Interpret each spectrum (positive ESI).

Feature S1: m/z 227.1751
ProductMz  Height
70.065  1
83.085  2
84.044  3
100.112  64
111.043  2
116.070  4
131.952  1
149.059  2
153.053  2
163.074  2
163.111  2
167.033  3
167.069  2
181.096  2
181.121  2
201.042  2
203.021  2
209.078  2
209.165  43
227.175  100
C12H23N2O2+; most likely C12H22N2O2 as [M+H]+. No structure assigned. Estimated probability 0.80. Elutes at 79 s.
Fragment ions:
  227.175 C12H23N2O2+ precursor
  209.165 C12H21N2O+
  116.070 C5H10NO2+
  100.112 C6H14N+
Ranked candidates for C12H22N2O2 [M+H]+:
  1,8-diazacyclotetradecane-2,7-dione, O=C1CCCCC(=O)NCCCCCCN1, p=0.36
  something else, p=0.64

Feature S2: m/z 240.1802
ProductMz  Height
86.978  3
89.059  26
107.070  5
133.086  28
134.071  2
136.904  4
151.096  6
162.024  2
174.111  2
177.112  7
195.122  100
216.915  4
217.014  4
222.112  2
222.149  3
[M+NH4]+ of C10H22O5, probably 3,6,9,12-Tetraoxatetradecan-1-ol, CCOCCOCCOCCOCCO. Likely class: Organooxygen compounds. Estimated probability 0.71. Elutes at 85 s.
Fragment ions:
  195.122 C8H19O5+
  177.112 C8H17O4+
  151.096 C6H15O4+ (piece *OCCOCCOCCO)
  107.070 C4H11O3+ (piece *OCCOCCO)
  89.059 C4H9O2+
Ranked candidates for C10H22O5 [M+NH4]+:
  3,6,9,12-Tetraoxatetradecan-1-ol, CCOCCOCCOCCOCCO, p=0.71
  something else, p=0.29

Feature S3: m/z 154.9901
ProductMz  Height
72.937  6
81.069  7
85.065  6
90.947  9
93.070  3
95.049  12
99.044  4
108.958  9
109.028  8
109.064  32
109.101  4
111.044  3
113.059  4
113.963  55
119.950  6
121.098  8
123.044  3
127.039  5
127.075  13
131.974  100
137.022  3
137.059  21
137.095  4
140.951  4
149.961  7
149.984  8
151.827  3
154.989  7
Likely inorganic or metal-containing ion. Estimated probability 0.80. Elutes at 88 s.

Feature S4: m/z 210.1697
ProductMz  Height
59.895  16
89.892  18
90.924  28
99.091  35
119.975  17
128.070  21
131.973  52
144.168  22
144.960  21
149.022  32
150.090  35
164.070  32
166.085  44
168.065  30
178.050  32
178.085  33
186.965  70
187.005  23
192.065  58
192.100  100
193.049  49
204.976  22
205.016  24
Formula: undetermined. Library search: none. Elutes at 91 s.

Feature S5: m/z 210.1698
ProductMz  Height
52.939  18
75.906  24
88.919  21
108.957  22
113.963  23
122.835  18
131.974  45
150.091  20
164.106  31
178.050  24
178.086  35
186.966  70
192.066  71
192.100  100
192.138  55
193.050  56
Formula: undetermined. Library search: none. Elutes at 92 s.

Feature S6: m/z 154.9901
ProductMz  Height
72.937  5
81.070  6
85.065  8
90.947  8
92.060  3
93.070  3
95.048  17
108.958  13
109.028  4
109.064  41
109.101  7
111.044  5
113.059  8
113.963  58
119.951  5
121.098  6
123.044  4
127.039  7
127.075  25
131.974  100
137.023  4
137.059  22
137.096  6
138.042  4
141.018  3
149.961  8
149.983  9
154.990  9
Likely inorganic or metal-containing ion. Estimated probability 0.80. Elutes at 93 s.

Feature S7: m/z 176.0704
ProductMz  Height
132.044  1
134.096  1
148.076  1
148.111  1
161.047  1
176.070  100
C10H10NO2+; most likely C10H9NO2 as [M+H]+. No structure assigned. Estimated probability 0.74. Elutes at 100 s.
Fragment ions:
  176.070 C10H10NO2+ precursor
  161.047 C9H7NO2+•
  148.076 C9H10NO+
  132.044 C8H6NO+
Ranked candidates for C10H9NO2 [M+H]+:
  6-methoxy-8aH-isoquinolin-1-one, COC1=CC2=CC=NC(=O)C2C=C1, p=0.28
  6-methyl-1,8a-dihydroquinoline-5,8-dione, CC1=CC(=O)C2NC=CC=C2C1=O, p=0.10
  7-methoxy-8aH-isoquinolin-1-one, COC1=CC2C(=O)N=CC=C2C=C1, p=0.06
  something else, p=0.56

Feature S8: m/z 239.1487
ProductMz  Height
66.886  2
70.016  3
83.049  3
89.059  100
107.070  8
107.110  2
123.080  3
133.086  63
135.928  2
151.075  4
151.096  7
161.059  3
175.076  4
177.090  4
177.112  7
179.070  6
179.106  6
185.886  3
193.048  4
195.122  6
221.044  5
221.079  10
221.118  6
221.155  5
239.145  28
Likely pentaethylene glycol, OCCOCCOCCOCCOCCO or a close isomer (C10H22O6, [M+H]+). Estimated probability 0.79. Elutes at 104 s.
Fragment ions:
  195.122 C8H19O5+
  177.112 C8H17O4+
  151.096 C6H15O4+
  133.086 C6H13O3+
  107.070 C4H11O3+
  89.059 C4H9O2+
Ranked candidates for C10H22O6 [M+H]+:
  pentaethylene glycol, OCCOCCOCCOCCOCCO, p=0.49
  something else, p=0.51

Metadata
Source given for the study: environmental samples
Mass spectrometer: LTQ Orbitrap Elite
Study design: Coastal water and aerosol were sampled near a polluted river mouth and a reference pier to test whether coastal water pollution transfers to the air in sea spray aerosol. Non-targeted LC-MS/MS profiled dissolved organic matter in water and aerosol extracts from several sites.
Material: aerosol
Latitude and longitude as deposited: 32.54 N, 117.12 W
Site: Border Field
Setting: coastal air
Method: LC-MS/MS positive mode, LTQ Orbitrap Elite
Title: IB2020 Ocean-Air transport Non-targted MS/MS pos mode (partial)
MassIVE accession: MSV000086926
